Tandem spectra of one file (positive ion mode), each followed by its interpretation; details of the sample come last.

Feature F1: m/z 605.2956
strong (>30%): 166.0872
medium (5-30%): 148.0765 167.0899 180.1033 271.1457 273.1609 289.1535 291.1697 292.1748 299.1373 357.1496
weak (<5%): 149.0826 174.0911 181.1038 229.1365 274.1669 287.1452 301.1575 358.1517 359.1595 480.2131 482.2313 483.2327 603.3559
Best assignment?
Ion C33H41N4O7+, likely [M+H]+ of C33H40N4O7; structure open. tR 4.8 min.
Peaks: 482.2313: C26H32N3O6+ loss of C7H9NO; 301.1575: C17H21N2O3+; 299.1373: C12H19N4O5+; 289.1535: C11H21N4O5+; 273.1609: C16H21N2O2+; 271.1457: C16H19N2O2+; 180.1033: C10H14NO2+; 166.0872: C9H12NO2+; 148.0765: C9H10NO+

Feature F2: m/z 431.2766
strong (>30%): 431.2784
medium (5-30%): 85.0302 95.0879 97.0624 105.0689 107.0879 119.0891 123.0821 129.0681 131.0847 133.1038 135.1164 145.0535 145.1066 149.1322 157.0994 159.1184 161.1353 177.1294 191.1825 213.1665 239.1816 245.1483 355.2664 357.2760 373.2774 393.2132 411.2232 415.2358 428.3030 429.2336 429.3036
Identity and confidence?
Best ion formula, uncertain: C24H40NaO5+. tR 4.8 min.

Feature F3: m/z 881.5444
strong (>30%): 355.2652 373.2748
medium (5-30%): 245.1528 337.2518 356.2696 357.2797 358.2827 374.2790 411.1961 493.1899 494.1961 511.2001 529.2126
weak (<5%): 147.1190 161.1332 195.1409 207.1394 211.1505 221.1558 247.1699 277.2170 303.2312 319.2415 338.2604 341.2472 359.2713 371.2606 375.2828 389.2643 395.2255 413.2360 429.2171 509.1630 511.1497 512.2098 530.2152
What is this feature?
Best ion formula, uncertain: C49H78NaO12+. This ion alone may not settle the call. tR 4.8 min.
Peaks: 529.2126: C28H33O10+; 371.2606: C24H35O3+; 355.2652: C24H35O2+; 337.2518: C22H34NaO+; 247.1699: C16H23O2+; 245.1528: C14H22NaO2+; 211.1505: C16H19+; 161.1332: C12H17+

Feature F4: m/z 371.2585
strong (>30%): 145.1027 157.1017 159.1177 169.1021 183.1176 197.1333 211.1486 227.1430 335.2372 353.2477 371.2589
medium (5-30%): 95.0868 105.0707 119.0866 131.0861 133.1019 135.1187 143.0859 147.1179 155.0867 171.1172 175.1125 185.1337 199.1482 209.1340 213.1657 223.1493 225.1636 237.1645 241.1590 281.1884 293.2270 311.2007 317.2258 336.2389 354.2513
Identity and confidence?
Ion formula C24H35O3+; adduct and structure open. Likely class: Steroids and steroid derivatives. May be an in-source fragment. tR 4.9 min.
Peaks: 371.2589: C24H35O3+ (precursor); 293.2270: C22H29+ loss of C2H6O3; 237.1645: C18H21+ loss of C6H14O3; 223.1493: C17H19+ loss of C7H16O3; 213.1657: C16H21+ loss of C8H14O3; 211.1486: C16H19+ loss of C8H16O3; 209.1340: C16H17+ loss of C8H18O3; 197.1333: C15H17+ loss of C9H18O3; 185.1337: C14H17+ loss of C10H18O3; 183.1176: C14H15+ loss of C10H20O3; 175.1125: C12H15O+ loss of C12H20O2; 171.1172: C13H15+; 169.1021: C13H13+; 159.1177: C12H15+; 157.1017: C12H13+; 155.0867: C12H11+; 147.1179: C11H15+; 145.1027: C11H13+; 143.0859: C11H11+; 133.1019: C10H13+; 131.0861: C10H11+; 119.0866: C9H11+; 105.0707: C8H9+; 95.0868: C7H11+

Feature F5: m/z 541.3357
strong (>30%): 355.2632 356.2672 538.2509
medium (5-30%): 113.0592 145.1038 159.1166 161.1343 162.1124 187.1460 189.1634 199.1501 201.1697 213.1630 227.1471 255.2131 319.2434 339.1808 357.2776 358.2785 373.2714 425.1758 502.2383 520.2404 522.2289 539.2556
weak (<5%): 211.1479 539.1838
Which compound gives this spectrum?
Best ion formula, uncertain: C29H49O9+. This scan alone may not settle the call. Some main peaks are unassigned, so the spectrum may be mixed. tR 5.0 min.

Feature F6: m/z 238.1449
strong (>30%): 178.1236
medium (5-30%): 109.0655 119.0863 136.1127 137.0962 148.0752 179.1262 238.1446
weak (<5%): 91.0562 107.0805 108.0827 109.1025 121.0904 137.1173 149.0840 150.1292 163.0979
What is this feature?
Ion C13H20NO3+, likely [M+H]+ of C13H19NO3; structure open. tR 5.0 min.
Peaks: 238.1446: C13H20NO3+ (precursor); 178.1236: C11H16NO+ loss of C2H4O2; 150.1292: C10H16N+ loss of C3H4O3; 137.0962: C9H13O+ loss of C4H7NO2; 136.1127: C9H14N+ loss of C4H6O3; 119.0863: C9H11+ loss of C4H9NO3; 109.0655: C7H9O+ loss of C6H11NO2

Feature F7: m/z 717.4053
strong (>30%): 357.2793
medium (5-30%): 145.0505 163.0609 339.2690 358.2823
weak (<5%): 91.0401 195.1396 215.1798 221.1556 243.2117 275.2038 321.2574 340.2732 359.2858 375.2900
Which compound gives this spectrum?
Best ion formula, uncertain: C36H61O14+. This ion alone may not settle the call. tR 5.0 min.

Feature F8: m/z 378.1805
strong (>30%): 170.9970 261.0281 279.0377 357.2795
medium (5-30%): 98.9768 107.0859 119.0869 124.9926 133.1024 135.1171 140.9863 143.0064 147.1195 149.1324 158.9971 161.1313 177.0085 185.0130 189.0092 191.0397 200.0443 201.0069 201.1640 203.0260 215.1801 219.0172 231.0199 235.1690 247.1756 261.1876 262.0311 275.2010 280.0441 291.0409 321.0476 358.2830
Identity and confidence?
By mass alone: 135.1171 C10H15+, 133.1024 C10H13+, 119.0869 C9H11+, 107.0859 C8H11+. tR 5.0 min.

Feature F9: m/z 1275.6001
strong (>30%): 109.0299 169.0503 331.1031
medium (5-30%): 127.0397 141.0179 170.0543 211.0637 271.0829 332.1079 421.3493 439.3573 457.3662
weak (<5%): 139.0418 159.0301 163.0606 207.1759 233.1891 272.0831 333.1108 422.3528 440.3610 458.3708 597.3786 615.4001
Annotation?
[M+H]+ of C61H94O28; probably Soyasaponin Af, CC(=O)OCC1OC(OC2C(O)COC(OC3C(O)C(C)(C)CC4C5=CCC6C7(C)CCC(OC8OC(C(=O)O)C(O)C(O)C8OC8OC(CO)C(O)C(O)C8O)C(C)(CO)C7CCC6(C)C5(C)CCC43C)C2O)C(OC(C)=O)C(OC(C)=O)C1OC(C)=O or a near isomer. tR 5.1 min.
Structure candidates for C61H94O28 [M+H]+, most likely first: Soyasaponin Af, CC(=O)OCC1OC(OC2C(O)COC(OC3C(O)C(C)(C)CC4C5=CCC6C7(C)CCC(OC8OC(C(=O)O)C(O)C(O)C8OC8OC(CO)C(O)C(O)C8O)C(C)(CO)C7CCC6(C)C5(C)CCC43C)C2O)C(OC(C)=O)C(OC(C)=O)C1OC(C)=O (0.78); other (0.22)
Peaks: 421.3493: C30H45O+; 331.1031: C14H19O9+; 271.0829: C12H15O7+; 169.0503: C8H9O4+; 127.0397: C6H7O3+; 109.0299: C6H5O2+

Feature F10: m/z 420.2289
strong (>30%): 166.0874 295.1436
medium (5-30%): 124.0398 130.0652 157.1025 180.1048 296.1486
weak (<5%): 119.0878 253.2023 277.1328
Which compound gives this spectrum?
Best ion formula, uncertain: C25H30N3O3+. This ion alone may not settle the call. tR 5.1 min.

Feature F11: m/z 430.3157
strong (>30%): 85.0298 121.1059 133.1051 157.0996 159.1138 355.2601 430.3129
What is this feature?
Ion formula C23H44NO6+; adduct and structure open. This scan alone may not settle the call. tR 5.2 min.

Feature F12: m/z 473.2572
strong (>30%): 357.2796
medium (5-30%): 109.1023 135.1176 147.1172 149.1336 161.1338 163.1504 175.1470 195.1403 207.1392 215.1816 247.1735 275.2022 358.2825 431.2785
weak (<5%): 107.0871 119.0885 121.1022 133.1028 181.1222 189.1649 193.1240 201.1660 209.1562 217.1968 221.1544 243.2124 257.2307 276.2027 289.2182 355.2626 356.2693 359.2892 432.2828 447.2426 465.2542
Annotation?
Ion formula C24H41O7S+; adduct and structure open. tR 5.2 min.

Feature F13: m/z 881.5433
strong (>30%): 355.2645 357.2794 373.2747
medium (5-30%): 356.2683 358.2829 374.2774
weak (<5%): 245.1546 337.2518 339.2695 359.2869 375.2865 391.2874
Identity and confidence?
Best ion formula, uncertain: C49H78NaO12+. This ion alone may not settle the call. tR 5.2 min.
Peaks: 337.2518: C22H34NaO+

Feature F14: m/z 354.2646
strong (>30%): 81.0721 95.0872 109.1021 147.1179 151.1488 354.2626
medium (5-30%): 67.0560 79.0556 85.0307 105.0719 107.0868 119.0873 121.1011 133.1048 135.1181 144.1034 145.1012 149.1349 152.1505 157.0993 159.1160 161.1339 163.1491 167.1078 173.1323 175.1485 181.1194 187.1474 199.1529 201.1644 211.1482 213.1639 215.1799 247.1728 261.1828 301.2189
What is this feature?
By mass alone: 163.1491 C12H19+, 161.1339 C12H17+, 151.1488 C11H19+, 147.1179 C11H15+, 144.1034 C7H14NO2+, 135.1181 C10H15+, 109.1021 C8H13+, 107.0868 C8H11+. tR 5.3 min.

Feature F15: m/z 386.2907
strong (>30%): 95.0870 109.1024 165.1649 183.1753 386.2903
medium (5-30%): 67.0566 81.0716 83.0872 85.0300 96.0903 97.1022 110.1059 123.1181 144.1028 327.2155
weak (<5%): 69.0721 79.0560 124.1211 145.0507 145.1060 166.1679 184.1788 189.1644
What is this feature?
Best ion formula, uncertain: C21H40NO5+. This ion alone may not settle the call. tR 5.3 min.
Peaks: 386.2903: C21H40NO5+ (precursor); 183.1753: C12H23O+; 165.1649: C12H21+; 144.1028: C7H14NO2+; 123.1181: C9H15+; 109.1024: C8H13+; 97.1022: C7H13+; 95.0870: C7H11+

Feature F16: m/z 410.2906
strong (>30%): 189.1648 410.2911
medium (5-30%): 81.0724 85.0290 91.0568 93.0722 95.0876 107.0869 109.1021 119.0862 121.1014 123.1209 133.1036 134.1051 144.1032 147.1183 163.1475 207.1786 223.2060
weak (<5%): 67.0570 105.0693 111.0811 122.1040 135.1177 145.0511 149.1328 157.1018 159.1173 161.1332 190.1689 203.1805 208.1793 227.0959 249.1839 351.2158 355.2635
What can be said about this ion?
Ion C23H40NO5+, likely [M+H]+ of C23H39NO5; structure open. tR 5.4 min.
Peaks: 410.2911: C23H40NO5+ (precursor); 223.2060: C15H27O+ loss of C8H13NO4; 203.1805: C15H23+; 189.1648: C14H21+; 161.1332: C12H17+; 159.1173: C12H15+; 157.1018: C12H13+; 149.1328: C11H17+; 147.1183: C11H15+; 145.0511: C6H9O4+; 144.1032: C7H14NO2+; 135.1177: C10H15+; 121.1014: C9H13+; 119.0862: C9H11+; 111.0811: C7H11O+; 109.1021: C8H13+; 107.0869: C8H11+; 85.0290: C4H5O2+

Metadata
Organism or sample type: Acinonyx jubatus
Instrument: maXis
Study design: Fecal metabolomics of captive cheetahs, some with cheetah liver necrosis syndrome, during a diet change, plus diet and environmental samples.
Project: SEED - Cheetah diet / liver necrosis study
